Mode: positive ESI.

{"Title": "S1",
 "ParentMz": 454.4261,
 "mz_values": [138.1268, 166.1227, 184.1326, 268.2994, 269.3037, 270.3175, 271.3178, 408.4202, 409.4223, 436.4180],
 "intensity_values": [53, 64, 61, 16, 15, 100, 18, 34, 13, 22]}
Losses from the precursor: CH2O2 to 408.4202. RT = 583 s

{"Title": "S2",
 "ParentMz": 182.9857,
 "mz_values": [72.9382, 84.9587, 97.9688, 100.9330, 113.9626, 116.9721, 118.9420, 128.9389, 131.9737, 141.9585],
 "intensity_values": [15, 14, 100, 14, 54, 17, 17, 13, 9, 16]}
Likely inorganic or metal-containing ion. Estimated probability 0.80. RT = 816 s

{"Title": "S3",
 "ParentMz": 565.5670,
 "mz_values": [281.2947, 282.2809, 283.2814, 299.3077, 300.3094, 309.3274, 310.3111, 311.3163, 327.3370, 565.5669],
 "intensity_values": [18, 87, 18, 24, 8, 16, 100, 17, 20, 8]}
Tentative composition C36H73N2O2+. This spectrum alone may not be enough to confirm it. Estimated probability 0.83. RT = 781 s.
Candidates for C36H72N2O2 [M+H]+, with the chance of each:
- N-[2-(hexadecanoylamino)ethyl]octadecanamide, CCCCCCCCCCCCCCCCCC(=O)NCCNC(=O)CCCCCCCCCCCCCCC: 11%
- CCCCCCCCCCCCCCCC(=O)NCCN(CC)C(=O)CCCCCCCCCCCCCCC (in silico): 5%
- not listed: 84%

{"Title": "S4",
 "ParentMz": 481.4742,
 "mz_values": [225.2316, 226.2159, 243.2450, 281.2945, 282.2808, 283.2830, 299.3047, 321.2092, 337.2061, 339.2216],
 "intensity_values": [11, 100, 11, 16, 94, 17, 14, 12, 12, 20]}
Ranked ion formulas (unconfirmed): C30H61N2O2+, score 0.35. RT = 629 s

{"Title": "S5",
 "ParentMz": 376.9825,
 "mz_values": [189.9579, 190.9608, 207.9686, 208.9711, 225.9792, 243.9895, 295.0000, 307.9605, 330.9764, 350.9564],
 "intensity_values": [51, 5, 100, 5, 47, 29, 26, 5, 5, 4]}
Likely inorganic or metal-containing ion. Estimated probability 0.80. RT = 18 s

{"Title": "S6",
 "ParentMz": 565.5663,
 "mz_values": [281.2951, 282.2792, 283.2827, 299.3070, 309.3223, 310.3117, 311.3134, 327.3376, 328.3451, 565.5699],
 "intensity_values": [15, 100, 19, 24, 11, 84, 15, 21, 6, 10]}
Peaks explained: 310.3117 C20H40NO+, 299.3070 C18H39N2O+, 282.2792 C18H36NO+. Tentatively N-[2-(hexadecanoylamino)ethyl]octadecanamide, CCCCCCCCCCCCCCCCCC(=O)NCCNC(=O)CCCCCCCCCCCCCCC or a related isomer (C36H72N2O2, [M+H]+). Estimated probability 0.52. RT = 527 s.
Candidates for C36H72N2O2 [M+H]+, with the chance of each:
- N-[2-(hexadecanoylamino)ethyl]octadecanamide, CCCCCCCCCCCCCCCCCC(=O)NCCNC(=O)CCCCCCCCCCCCCCC: 43%
- not listed: 57%

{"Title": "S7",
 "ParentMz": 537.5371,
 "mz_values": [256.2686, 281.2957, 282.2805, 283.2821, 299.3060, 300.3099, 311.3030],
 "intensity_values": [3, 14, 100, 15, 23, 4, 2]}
Tentatively N-[2-(hexadecanoylamino)ethyl]hexadecanamide, CCCCCCCCCCCCCCCC(=O)NCCNC(=O)CCCCCCCCCCCCCCC or a related isomer (C34H68N2O2, [M+H]+). Class: Fatty Acyls. Estimated probability 0.59. RT = 712 s.
Candidates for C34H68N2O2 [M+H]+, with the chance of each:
- N-[2-(hexadecanoylamino)ethyl]hexadecanamide, CCCCCCCCCCCCCCCC(=O)NCCNC(=O)CCCCCCCCCCCCCCC: 59%
- not listed: 41%

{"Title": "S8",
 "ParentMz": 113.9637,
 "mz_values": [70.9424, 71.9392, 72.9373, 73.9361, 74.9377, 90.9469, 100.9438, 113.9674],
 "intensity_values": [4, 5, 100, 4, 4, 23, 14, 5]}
Likely inorganic or metal-containing ion. Estimated probability 0.80. RT = 802 s

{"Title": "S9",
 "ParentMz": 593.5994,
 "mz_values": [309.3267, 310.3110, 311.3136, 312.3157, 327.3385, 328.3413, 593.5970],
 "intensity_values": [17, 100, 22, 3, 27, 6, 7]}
Tentatively CCCCCCCCCCCCCCCCCC(=O)NCCNC(=O)CCCCCCCCCCCCCCCCC or a related isomer (C38H76N2O2, [M+H]+). Estimated probability 0.52. RT = 661 s.
Candidates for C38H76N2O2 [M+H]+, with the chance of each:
- CCCCCCCCCCCCCCCCCC(=O)NCCNC(=O)CCCCCCCCCCCCCCCCC: 44%
- not listed: 56%

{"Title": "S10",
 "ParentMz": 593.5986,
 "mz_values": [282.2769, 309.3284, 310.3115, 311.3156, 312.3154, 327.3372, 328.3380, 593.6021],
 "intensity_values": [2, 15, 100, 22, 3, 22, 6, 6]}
Tentative composition C38H77N2O2+. This spectrum alone may not be enough to confirm it. Estimated probability 0.77. RT = 712 s.
Candidates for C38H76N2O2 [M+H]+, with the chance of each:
- CCCCCCCCCCCCCCCCCC(=O)NCCNC(=O)CCCCCCCCCCCCCCCCC: 52%
- N-(2-aminoethyl)-N-octadecanoyloctadecanamide, CCCCCCCCCCCCCCCCCC(=O)N(CCN)C(=O)CCCCCCCCCCCCCCCCC: 3%
- not listed: 45%

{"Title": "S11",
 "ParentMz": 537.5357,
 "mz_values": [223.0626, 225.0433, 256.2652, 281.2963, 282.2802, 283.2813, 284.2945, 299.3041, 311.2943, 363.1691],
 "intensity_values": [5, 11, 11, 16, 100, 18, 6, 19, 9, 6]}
Tentatively N-[2-(hexadecanoylamino)ethyl]hexadecanamide, CCCCCCCCCCCCCCCC(=O)NCCNC(=O)CCCCCCCCCCCCCCC or a related isomer (C34H68N2O2, [M+H]+). Class: Fatty Acyls. This scan alone may not settle the call. Estimated probability 0.67. RT = 670 s.
Candidates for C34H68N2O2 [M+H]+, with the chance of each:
- N-[2-(hexadecanoylamino)ethyl]hexadecanamide, CCCCCCCCCCCCCCCC(=O)NCCNC(=O)CCCCCCCCCCCCCCC: 67%
- not listed: 33%

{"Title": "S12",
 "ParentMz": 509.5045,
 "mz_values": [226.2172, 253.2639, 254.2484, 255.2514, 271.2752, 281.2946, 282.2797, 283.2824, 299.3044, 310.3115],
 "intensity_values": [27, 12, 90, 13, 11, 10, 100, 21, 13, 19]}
Tentatively N-[2-(tetradecanoylamino)ethyl]hexadecanamide, CCCCCCCCCCCCCCCC(=O)NCCNC(=O)CCCCCCCCCCCCC or a related isomer (C32H64N2O2, [M+H]+). Estimated probability 0.50. RT = 669 s.
Candidates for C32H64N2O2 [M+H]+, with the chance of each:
- N-[2-(tetradecanoylamino)ethyl]hexadecanamide, CCCCCCCCCCCCCCCC(=O)NCCNC(=O)CCCCCCCCCCCCC: 50%
- not listed: 50%

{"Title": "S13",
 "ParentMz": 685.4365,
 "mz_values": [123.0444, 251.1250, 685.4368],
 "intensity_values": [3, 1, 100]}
The ion is C42H63NaO4P+. This ion alone may not settle the call. RT = 699 s

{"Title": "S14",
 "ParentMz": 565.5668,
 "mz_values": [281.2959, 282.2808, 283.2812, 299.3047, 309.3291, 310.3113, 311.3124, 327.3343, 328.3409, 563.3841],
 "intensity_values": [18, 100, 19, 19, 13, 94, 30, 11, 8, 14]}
The ion is C36H73N2O2+. RT = 655 s

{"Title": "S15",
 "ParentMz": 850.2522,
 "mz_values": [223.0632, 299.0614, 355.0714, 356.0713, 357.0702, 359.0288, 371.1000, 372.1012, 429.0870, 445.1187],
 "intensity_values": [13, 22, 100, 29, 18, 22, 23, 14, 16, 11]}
Likely siloxane background ion. Estimated probability 0.95. RT = 651 s

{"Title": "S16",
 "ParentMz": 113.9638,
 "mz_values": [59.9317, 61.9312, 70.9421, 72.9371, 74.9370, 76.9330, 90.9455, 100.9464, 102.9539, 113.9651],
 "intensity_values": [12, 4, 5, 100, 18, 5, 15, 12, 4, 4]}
Likely inorganic or metal-containing ion. Estimated probability 0.80. RT = 797 s

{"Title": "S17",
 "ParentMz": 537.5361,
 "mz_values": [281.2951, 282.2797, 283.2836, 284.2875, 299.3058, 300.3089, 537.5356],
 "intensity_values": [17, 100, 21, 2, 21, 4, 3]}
Tentatively N-[2-(hexadecanoylamino)ethyl]hexadecanamide, CCCCCCCCCCCCCCCC(=O)NCCNC(=O)CCCCCCCCCCCCCCC or a related isomer (C34H68N2O2, [M+H]+). Estimated probability 0.59. RT = 715 s.
Candidates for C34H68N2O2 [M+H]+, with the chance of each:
- N-[2-(hexadecanoylamino)ethyl]hexadecanamide, CCCCCCCCCCCCCCCC(=O)NCCNC(=O)CCCCCCCCCCCCCCC: 59%
- not listed: 41%

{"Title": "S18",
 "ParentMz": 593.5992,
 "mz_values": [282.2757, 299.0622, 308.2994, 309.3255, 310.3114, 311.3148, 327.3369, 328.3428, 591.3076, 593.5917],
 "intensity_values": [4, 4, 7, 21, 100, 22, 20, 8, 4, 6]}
Tentative composition C38H77N2O2+. This spectrum alone may not be enough to confirm it. Estimated probability 0.58. RT = 657 s.
Candidates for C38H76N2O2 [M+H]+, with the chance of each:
- CCCCCCCCCCCCCCCCCC(=O)NCCNC(=O)CCCCCCCCCCCCCCCCC: 36%
- not listed: 64%

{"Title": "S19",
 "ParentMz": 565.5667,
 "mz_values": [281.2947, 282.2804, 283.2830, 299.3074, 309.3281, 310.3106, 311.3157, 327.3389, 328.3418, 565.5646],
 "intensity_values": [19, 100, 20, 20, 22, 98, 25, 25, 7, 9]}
Tentatively N-[2-(hexadecanoylamino)ethyl]octadecanamide, CCCCCCCCCCCCCCCCCC(=O)NCCNC(=O)CCCCCCCCCCCCCCC or a related isomer (C36H72N2O2, [M+H]+). Estimated probability 0.52. RT = 783 s.
Candidates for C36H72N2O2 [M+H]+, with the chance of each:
- N-[2-(hexadecanoylamino)ethyl]octadecanamide, CCCCCCCCCCCCCCCCCC(=O)NCCNC(=O)CCCCCCCCCCCCCCC: 43%
- not listed: 57%

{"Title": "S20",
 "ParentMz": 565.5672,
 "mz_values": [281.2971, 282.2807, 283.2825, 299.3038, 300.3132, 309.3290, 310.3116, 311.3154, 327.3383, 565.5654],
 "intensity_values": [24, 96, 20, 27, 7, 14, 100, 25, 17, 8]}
Tentative composition C36H73N2O2+. This spectrum alone may not be enough to confirm it. Estimated probability 0.83. RT = 528 s.
Candidates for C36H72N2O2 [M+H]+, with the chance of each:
- N-[2-(hexadecanoylamino)ethyl]octadecanamide, CCCCCCCCCCCCCCCCCC(=O)NCCNC(=O)CCCCCCCCCCCCCCC: 11%
- CCCCCCCCCCCCCCCC(=O)NCCN(CC)C(=O)CCCCCCCCCCCCCCC (in silico): 5%
- not listed: 84%

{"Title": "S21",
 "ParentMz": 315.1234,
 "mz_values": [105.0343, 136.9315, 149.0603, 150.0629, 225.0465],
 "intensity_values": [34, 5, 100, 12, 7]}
Assigned ions: 149.0603 C9H9O2+, 105.0343 C7H5O+. Likely Diethylene glycol dibenzoate, O=C(OCCOCCOC(=O)c1ccccc1)c1ccccc1 or a close isomer (C18H18O5, [M+H]+). Estimated probability 0.89. RT = 410 s.
Candidates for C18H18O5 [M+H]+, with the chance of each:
- Diethylene glycol dibenzoate, O=C(OCCOCCOC(=O)c1ccccc1)c1ccccc1: 42%
- not listed: 58%

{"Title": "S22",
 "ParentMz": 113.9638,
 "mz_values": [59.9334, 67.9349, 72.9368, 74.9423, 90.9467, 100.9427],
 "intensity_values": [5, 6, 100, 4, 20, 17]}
Likely inorganic or metal-containing ion. Estimated probability 0.80. RT = 804 s

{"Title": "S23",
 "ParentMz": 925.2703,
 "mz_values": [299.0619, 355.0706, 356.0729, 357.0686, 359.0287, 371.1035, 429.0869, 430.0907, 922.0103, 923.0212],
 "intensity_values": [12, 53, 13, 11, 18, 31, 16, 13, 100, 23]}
Likely siloxane background ion. This scan alone may not settle the call. Estimated probability 0.93. RT = 683 s

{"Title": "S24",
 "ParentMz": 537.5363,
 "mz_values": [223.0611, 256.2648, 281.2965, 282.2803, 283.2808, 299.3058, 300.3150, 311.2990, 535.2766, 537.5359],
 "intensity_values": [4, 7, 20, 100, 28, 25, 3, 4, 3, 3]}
Assigned ions: 299.3058 C18H39N2O+, 282.2803 C18H36NO+, 281.2965 C18H37N2+, 256.2648 C16H34NO+. Tentatively N-[2-(hexadecanoylamino)ethyl]hexadecanamide, CCCCCCCCCCCCCCCC(=O)NCCNC(=O)CCCCCCCCCCCCCCC or a related isomer (C34H68N2O2, [M+H]+). Estimated probability 0.58. RT = 711 s.
Candidates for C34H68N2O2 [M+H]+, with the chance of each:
- N-[2-(hexadecanoylamino)ethyl]hexadecanamide, CCCCCCCCCCCCCCCC(=O)NCCNC(=O)CCCCCCCCCCCCCCC: 58%
- not listed: 42%

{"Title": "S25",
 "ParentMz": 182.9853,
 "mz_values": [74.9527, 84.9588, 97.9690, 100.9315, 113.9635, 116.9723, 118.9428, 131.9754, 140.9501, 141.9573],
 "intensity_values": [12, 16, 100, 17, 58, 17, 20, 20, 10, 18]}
Likely inorganic or metal-containing ion. Estimated probability 0.80. RT = 807 s

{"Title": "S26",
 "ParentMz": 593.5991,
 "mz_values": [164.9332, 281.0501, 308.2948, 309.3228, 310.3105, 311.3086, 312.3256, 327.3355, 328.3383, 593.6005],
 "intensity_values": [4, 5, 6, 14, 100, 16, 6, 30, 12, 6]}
Tentative composition C38H77N2O2+. This spectrum alone may not be enough to confirm it. Estimated probability 0.81. RT = 655 s.
Candidates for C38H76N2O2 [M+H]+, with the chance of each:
- CCCCCCCCCCCCCCCCCC(=O)NCCNC(=O)CCCCCCCCCCCCCCCCC: 52%
- N-(2-aminoethyl)-N-octadecanoyloctadecanamide, CCCCCCCCCCCCCCCCCC(=O)N(CCN)C(=O)CCCCCCCCCCCCCCCCC: 3%
- not listed: 45%

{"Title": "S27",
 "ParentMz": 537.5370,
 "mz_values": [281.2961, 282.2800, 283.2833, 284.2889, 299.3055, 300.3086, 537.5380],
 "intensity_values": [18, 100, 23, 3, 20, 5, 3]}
Tentatively N-[2-(hexadecanoylamino)ethyl]hexadecanamide, CCCCCCCCCCCCCCCC(=O)NCCNC(=O)CCCCCCCCCCCCCCC or a related isomer (C34H68N2O2, [M+H]+). Estimated probability 0.59. RT = 714 s.
Candidates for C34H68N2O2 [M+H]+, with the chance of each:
- N-[2-(hexadecanoylamino)ethyl]hexadecanamide, CCCCCCCCCCCCCCCC(=O)NCCNC(=O)CCCCCCCCCCCCCCC: 59%
- not listed: 41%

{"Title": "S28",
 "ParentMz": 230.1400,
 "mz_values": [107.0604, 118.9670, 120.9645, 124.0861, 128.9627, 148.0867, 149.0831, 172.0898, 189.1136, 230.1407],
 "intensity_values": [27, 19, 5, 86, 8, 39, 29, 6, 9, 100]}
Tentative composition C12H16N5+. This scan alone may not settle the call. Estimated probability 0.81. RT = 792 s

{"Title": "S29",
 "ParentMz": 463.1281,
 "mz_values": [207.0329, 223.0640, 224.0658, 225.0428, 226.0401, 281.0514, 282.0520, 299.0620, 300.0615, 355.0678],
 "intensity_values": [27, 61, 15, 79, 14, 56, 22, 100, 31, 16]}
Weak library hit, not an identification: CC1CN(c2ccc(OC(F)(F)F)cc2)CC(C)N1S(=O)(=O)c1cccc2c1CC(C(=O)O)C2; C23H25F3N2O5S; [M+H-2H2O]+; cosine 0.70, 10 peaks. RT = 494 s

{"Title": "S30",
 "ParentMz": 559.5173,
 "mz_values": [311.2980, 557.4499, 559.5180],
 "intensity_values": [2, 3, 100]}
The ion is C34H68N2NaO2+. This ion alone may not settle the call. RT = 713 s

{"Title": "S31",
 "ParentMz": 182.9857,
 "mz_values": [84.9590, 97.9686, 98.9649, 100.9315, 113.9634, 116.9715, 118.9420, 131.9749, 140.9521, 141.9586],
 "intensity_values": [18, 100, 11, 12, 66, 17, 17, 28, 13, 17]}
Likely inorganic or metal-containing ion. Estimated probability 0.80. RT = 818 s

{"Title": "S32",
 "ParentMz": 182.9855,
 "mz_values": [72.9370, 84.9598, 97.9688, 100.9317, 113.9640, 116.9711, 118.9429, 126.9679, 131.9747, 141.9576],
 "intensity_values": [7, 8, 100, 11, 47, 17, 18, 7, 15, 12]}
Likely inorganic or metal-containing ion. Estimated probability 0.80. RT = 801 s

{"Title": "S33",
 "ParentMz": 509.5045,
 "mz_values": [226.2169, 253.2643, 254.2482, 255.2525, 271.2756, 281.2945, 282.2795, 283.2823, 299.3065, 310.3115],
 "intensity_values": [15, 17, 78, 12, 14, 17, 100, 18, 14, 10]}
Tentatively N-[2-(tetradecanoylamino)ethyl]hexadecanamide, CCCCCCCCCCCCCCCC(=O)NCCNC(=O)CCCCCCCCCCCCC or a related isomer (C32H64N2O2, [M+H]+). Estimated probability 0.50. RT = 666 s.
Candidates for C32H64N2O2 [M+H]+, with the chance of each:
- N-[2-(tetradecanoylamino)ethyl]hexadecanamide, CCCCCCCCCCCCCCCC(=O)NCCNC(=O)CCCCCCCCCCCCC: 50%
- not listed: 50%

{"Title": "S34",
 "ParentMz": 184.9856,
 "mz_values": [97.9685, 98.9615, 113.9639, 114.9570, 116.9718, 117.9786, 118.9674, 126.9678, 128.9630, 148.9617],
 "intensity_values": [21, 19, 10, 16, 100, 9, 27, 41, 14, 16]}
Likely inorganic or metal-containing ion. Estimated probability 0.80. RT = 793 s

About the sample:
Instrument: maXis
Preparation in this study: C18 reversed-phase UHPLC, Bruker maXis Impact QTOF, positive polarity LC-MS/MS; SEED and FoodOmics gradients.
Material: glyphosate
Run type: standard
Dose: 0.5 mg/mL
Project: glyphosate commercial standard
